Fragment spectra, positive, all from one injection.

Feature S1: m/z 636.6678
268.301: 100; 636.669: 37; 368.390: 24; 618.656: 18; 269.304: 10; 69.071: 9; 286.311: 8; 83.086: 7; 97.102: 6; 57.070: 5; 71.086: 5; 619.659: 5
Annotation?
Tentatively N-[(2S,3R)-3-hydroxyoctadecan-2-yl]tetracosanamide, CCCCCCCCCCCCCCCCCCCCCCCC(=O)NC(C)C(O)CCCCCCCCCCCCCCC or a related isomer (C42H85NO2, [M+H]+). RT = 923 s.
Structure candidates for C42H85NO2 [M+H]+, most likely first: N-[(2S,3R)-3-hydroxyoctadecan-2-yl]tetracosanamide, CCCCCCCCCCCCCCCCCCCCCCCC(=O)NC(C)C(O)CCCCCCCCCCCCCCC 0.59 | N-(1-hydroxyoctadecan-2-yl)tetracosanamide, CCCCCCCCCCCCCCCCCCCCCCCC(=O)NC(CO)CCCCCCCCCCCCCCCC 0.08 | something else 0.33
Assigned peaks: m/z 636.669 C42H86NO2+ precursor | m/z 618.656 C42H84NO+ (loss of H2O) | m/z 368.390 C24H50NO+ | m/z 286.311 C18H40NO+ | m/z 268.301 C18H38N+ | m/z 97.102 C7H13+ | m/z 83.086 C6H11+ | m/z 71.086 C5H11+ | m/z 69.071 C5H9+ | m/z 57.070 C4H9+

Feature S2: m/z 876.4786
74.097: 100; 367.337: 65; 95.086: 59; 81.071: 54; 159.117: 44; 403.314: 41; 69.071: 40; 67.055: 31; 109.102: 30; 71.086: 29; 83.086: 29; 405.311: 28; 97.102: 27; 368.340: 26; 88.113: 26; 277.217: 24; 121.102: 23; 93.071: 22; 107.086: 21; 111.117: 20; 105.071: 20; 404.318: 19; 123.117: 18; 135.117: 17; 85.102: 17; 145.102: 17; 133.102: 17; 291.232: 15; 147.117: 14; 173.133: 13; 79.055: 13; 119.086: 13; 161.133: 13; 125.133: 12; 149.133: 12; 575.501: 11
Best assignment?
Small ions: 161.133 C12H17+, 133.102 C10H13+, 125.133 C9H17+, 123.117 C9H15+, 121.102 C9H13+, 111.117 C8H15+, 109.102 C8H13+, 107.086 C8H11+, 105.071 C8H9+, 97.102 C7H13+, 95.086 C7H11+, 93.071 C7H9+, 88.113 C5H14N+, 85.102 C6H13+, 83.086 C6H11+, 81.071 C6H9+, 79.055 C6H7+, 74.097 C4H12N+, 71.086 C5H11+, 69.071 C5H9+, 67.055 C5H7+. RT = 966 s

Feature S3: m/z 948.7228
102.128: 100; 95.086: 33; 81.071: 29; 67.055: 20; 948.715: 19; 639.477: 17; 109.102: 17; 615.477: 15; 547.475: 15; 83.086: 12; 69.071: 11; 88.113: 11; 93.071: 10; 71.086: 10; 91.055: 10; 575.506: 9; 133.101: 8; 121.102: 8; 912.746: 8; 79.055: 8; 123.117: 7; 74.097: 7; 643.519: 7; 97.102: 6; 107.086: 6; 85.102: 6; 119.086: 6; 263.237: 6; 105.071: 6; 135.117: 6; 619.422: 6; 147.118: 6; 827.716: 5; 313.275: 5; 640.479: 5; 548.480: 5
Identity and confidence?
Best ion formula, uncertain: C61H96NaO6+. What was isolated is the M+1 isotope of that ion. RT = 921 s

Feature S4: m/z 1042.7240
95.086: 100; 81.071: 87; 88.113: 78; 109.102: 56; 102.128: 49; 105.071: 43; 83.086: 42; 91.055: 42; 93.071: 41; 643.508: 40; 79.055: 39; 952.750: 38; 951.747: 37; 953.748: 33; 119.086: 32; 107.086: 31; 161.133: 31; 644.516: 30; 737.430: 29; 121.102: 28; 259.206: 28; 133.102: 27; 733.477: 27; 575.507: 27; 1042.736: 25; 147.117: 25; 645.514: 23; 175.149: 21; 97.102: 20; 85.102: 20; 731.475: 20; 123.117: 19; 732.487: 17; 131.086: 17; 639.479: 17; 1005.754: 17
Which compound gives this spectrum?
Small ions: 133.102 C10H13+, 123.117 C9H15+, 121.102 C9H13+, 119.086 C9H11+, 109.102 C8H13+, 107.086 C8H11+, 105.071 C8H9+, 102.128 C6H16N+, 97.102 C7H13+, 95.086 C7H11+, 93.071 C7H9+, 91.055 C7H7+, 88.113 C5H14N+, 85.102 C6H13+, 83.086 C6H11+, 81.071 C6H9+, 79.055 C6H7+. RT = 913 s

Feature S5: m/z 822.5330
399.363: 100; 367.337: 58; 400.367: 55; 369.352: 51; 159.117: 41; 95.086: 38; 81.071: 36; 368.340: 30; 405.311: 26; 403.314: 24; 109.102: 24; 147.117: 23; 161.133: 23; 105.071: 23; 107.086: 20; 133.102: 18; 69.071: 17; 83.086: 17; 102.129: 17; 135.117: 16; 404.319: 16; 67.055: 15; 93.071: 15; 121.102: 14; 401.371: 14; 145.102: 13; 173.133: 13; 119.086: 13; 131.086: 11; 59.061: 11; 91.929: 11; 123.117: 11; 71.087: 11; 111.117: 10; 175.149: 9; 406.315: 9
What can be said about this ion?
Small ions: 131.086 C10H11+, 121.102 C9H13+, 119.086 C9H11+, 111.117 C8H15+, 109.102 C8H13+, 107.086 C8H11+, 105.071 C8H9+, 102.129 C6H16N+, 95.086 C7H11+, 93.071 C7H9+, 83.086 C6H11+, 81.071 C6H9+, 71.087 C5H11+, 69.071 C5H9+, 67.055 C5H7+, 59.061 C2H7N2+. RT = 928 s

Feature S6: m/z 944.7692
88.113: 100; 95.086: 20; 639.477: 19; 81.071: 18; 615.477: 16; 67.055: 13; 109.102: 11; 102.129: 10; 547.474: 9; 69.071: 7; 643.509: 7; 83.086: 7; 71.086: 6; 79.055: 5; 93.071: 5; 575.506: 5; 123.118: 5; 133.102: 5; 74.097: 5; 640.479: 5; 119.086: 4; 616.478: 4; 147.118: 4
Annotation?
Best ion formula, uncertain: C61H102NO6+. RT = 906 s.
Assigned peaks: m/z 643.509 C44H67O3+ | m/z 615.477 C42H63O3+ | m/z 575.506 C37H67O4+ | m/z 547.474 C35H63O4+ | m/z 147.118 C11H15+ | m/z 133.102 C10H13+ | m/z 123.118 C9H15+ | m/z 119.086 C9H11+ | m/z 109.102 C8H13+ | m/z 95.086 C7H11+ | m/z 93.071 C7H9+ | m/z 83.086 C6H11+ | m/z 81.071 C6H9+ | m/z 79.055 C6H7+ | m/z 71.086 C5H11+ | m/z 69.071 C5H9+ | m/z 67.055 C5H7+

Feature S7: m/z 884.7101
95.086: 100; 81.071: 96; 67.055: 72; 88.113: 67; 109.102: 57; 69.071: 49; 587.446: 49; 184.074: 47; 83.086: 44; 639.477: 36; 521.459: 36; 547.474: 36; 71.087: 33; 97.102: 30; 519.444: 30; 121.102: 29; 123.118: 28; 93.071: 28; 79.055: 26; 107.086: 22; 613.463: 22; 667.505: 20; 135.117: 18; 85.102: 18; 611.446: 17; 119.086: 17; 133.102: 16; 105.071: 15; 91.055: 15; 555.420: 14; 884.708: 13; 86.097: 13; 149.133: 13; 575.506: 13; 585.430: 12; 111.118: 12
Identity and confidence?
Small ions: 149.133 C11H17+, 135.117 C10H15+, 133.102 C10H13+, 123.118 C9H15+, 121.102 C9H13+, 119.086 C9H11+, 111.118 C8H15+, 109.102 C8H13+, 107.086 C8H11+, 105.071 C8H9+, 97.102 C7H13+, 95.086 C7H11+, 93.071 C7H9+, 91.055 C7H7+, 88.113 C5H14N+, 86.097 C5H12N+, 85.102 C6H13+, 83.086 C6H11+, 81.071 C6H9+, 79.055 C6H7+, 71.087 C5H11+, 69.071 C5H9+, 67.055 C5H7+. RT = 908 s

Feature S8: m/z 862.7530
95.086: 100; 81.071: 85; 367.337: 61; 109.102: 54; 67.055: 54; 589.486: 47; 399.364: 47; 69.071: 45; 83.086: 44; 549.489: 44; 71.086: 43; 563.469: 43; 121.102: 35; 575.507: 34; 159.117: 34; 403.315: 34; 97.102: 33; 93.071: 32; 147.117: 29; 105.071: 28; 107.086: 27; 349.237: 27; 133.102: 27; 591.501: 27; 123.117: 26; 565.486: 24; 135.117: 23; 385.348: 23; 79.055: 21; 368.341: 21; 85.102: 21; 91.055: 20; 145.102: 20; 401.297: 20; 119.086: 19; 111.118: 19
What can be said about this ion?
Best ion formula, uncertain: C53H100NO7+. RT = 895 s.
Assigned peaks: m/z 591.501 C37H67O5+ | m/z 589.486 C37H65O5+ | m/z 575.507 C37H67O4+ | m/z 565.486 C35H65O5+ | m/z 563.469 C35H63O5+ | m/z 549.489 C35H65O4+ | m/z 399.364 C28H47O+ | m/z 385.348 C27H45O+ | m/z 367.337 C27H43+ | m/z 159.117 C12H15+ | m/z 147.117 C11H15+ | m/z 145.102 C11H13+ | m/z 135.117 C10H15+ | m/z 133.102 C10H13+ | m/z 123.117 C9H15+ | m/z 121.102 C9H13+ | m/z 119.086 C9H11+ | m/z 111.118 C8H15+ | m/z 109.102 C8H13+ | m/z 107.086 C8H11+ | m/z 105.071 C8H9+ | m/z 97.102 C7H13+ | m/z 95.086 C7H11+ | m/z 93.071 C7H9+ | m/z 91.055 C7H7+ | m/z 85.102 C6H13+ | m/z 83.086 C6H11+ | m/z 81.071 C6H9+ | m/z 79.055 C6H7+ | m/z 71.086 C5H11+ | m/z 69.071 C5H9+ | m/z 67.055 C5H7+

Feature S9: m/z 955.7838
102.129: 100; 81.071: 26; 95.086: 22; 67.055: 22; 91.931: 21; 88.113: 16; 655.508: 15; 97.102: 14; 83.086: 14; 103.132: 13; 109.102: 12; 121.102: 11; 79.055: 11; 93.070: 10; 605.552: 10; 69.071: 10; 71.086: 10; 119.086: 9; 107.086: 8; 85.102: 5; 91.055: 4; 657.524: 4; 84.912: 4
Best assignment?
Small ions: 121.102 C9H13+, 119.086 C9H11+, 109.102 C8H13+, 107.086 C8H11+, 102.129 C6H16N+, 97.102 C7H13+, 95.086 C7H11+, 93.070 C7H9+, 88.113 C5H14N+, 85.102 C6H13+, 83.086 C6H11+, 81.071 C6H9+, 79.055 C6H7+, 71.086 C5H11+, 69.071 C5H9+, 67.055 C5H7+. RT = 946 s

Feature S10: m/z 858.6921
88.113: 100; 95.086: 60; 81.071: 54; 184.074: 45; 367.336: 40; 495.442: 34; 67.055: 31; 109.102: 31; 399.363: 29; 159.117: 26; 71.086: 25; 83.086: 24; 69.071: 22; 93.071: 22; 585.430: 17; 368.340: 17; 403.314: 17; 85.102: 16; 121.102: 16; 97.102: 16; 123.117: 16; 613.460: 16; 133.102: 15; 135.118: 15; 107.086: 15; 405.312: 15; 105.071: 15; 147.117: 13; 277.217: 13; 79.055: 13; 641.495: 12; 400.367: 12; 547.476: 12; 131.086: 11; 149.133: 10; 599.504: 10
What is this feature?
Small ions: 135.118 C10H15+, 133.102 C10H13+, 123.117 C9H15+, 109.102 C8H13+, 107.086 C8H11+, 105.071 C8H9+, 97.102 C7H13+, 95.086 C7H11+, 93.071 C7H9+, 88.113 C5H14N+, 85.102 C6H13+, 83.086 C6H11+, 81.071 C6H9+, 79.055 C6H7+, 71.086 C5H11+, 69.071 C5H9+, 67.055 C5H7+. RT = 910 s

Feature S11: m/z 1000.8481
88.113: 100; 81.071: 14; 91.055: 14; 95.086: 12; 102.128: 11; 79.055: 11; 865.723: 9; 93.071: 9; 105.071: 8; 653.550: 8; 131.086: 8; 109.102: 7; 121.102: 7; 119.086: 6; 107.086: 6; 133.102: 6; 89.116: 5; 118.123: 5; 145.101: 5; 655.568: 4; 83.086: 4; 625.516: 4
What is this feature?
Best ion formula, uncertain: C60H115NNaO8+. Another ion of the same compound would help confirm this. RT = 979 s.
Assigned peaks: m/z 655.568 C41H76NaO4+ | m/z 653.550 C41H74NaO4+ | m/z 625.516 C39H70NaO4+ | m/z 145.101 C11H13+ | m/z 133.102 C10H13+ | m/z 131.086 C10H11+ | m/z 121.102 C9H13+ | m/z 119.086 C9H11+ | m/z 118.123 C6H16NO+ | m/z 109.102 C8H13+ | m/z 107.086 C8H11+ | m/z 105.071 C8H9+ | m/z 102.128 C6H16N+ | m/z 95.086 C7H11+ | m/z 93.071 C7H9+ | m/z 91.055 C7H7+ | m/z 88.113 C5H14N+ | m/z 83.086 C6H11+ | m/z 81.071 C6H9+ | m/z 79.055 C6H7+

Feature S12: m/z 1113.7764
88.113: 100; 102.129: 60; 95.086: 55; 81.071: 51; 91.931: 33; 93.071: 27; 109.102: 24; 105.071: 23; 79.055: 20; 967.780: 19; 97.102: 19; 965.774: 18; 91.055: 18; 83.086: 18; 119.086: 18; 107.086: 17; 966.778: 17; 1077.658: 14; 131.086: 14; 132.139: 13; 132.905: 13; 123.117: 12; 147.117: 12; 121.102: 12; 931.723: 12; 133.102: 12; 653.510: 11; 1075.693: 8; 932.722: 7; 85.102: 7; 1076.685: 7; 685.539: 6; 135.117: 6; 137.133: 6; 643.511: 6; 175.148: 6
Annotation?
Small ions: 137.133 C10H17+, 135.117 C10H15+, 132.139 C7H18NO+, 119.086 C9H11+, 109.102 C8H13+, 107.086 C8H11+, 105.071 C8H9+, 102.129 C6H16N+, 97.102 C7H13+, 95.086 C7H11+, 93.071 C7H9+, 91.055 C7H7+, 88.113 C5H14N+, 85.102 C6H13+, 83.086 C6H11+, 81.071 C6H9+, 79.055 C6H7+. RT = 905 s

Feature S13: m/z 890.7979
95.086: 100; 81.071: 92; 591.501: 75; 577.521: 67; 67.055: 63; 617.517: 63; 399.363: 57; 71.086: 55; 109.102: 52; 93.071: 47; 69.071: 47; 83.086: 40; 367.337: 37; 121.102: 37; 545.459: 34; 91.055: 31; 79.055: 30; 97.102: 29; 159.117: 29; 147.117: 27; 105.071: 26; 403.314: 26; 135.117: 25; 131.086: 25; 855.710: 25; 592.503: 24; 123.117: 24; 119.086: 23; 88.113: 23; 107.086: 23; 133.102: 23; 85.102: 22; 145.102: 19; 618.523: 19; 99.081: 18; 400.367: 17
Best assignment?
Small ions: 145.102 C11H13+, 133.102 C10H13+, 131.086 C10H11+, 123.117 C9H15+, 121.102 C9H13+, 119.086 C9H11+, 109.102 C8H13+, 107.086 C8H11+, 105.071 C8H9+, 97.102 C7H13+, 95.086 C7H11+, 93.071 C7H9+, 91.055 C7H7+, 88.113 C5H14N+, 85.102 C6H13+, 83.086 C6H11+, 81.071 C6H9+, 79.055 C6H7+, 71.086 C5H11+, 69.071 C5H9+, 67.055 C5H7+. RT = 918 s

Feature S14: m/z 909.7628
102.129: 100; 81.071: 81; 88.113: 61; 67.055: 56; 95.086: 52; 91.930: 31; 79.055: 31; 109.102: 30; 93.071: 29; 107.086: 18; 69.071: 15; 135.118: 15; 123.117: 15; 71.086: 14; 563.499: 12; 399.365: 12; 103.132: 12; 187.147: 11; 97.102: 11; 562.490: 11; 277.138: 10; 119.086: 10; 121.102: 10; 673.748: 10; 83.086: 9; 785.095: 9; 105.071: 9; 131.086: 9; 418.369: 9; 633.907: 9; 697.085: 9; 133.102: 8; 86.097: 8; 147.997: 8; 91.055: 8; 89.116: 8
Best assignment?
Best ion formula, uncertain: C57H101N2O6+. Another ion of the same compound would help confirm this. RT = 948 s.
Assigned peaks: m/z 418.369 C27H48NO2+ | m/z 399.365 C28H47O+ | m/z 277.138 C18H17N2O+ | m/z 187.147 C9H19N2O2+ | m/z 135.118 C10H15+ | m/z 133.102 C10H13+ | m/z 131.086 C10H11+ | m/z 123.117 C9H15+ | m/z 121.102 C9H13+ | m/z 119.086 C9H11+ | m/z 109.102 C8H13+ | m/z 107.086 C8H11+ | m/z 105.071 C8H9+ | m/z 102.129 C6H16N+ | m/z 97.102 C7H13+ | m/z 95.086 C7H11+ | m/z 93.071 C7H9+ | m/z 91.055 C7H7+ | m/z 88.113 C5H14N+ | m/z 86.097 C5H12N+ | m/z 83.086 C6H11+ | m/z 81.071 C6H9+ | m/z 79.055 C6H7+ | m/z 71.086 C5H11+ | m/z 69.071 C5H9+ | m/z 67.055 C5H7+

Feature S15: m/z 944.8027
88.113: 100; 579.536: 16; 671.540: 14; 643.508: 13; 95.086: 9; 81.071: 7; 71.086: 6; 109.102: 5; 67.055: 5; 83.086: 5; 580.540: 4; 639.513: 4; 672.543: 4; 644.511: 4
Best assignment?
Small ions: 109.102 C8H13+, 95.086 C7H11+, 88.113 C5H14N+, 81.071 C6H9+, 71.086 C5H11+. RT = 986 s

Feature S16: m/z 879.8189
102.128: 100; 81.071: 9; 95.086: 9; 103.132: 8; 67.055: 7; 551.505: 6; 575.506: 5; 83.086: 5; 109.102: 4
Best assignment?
Small ions: 102.128 C6H16N+, 95.086 C7H11+, 81.071 C6H9+, 67.055 C5H7+. RT = 969 s

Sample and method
Species: Homo sapiens
Instrument: Q-Exactive
Preparation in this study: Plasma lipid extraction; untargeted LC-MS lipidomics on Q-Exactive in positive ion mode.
This injection: material: plasma; clinical group: normal control; method: positive mode LC-MS, Q-Exactive
Data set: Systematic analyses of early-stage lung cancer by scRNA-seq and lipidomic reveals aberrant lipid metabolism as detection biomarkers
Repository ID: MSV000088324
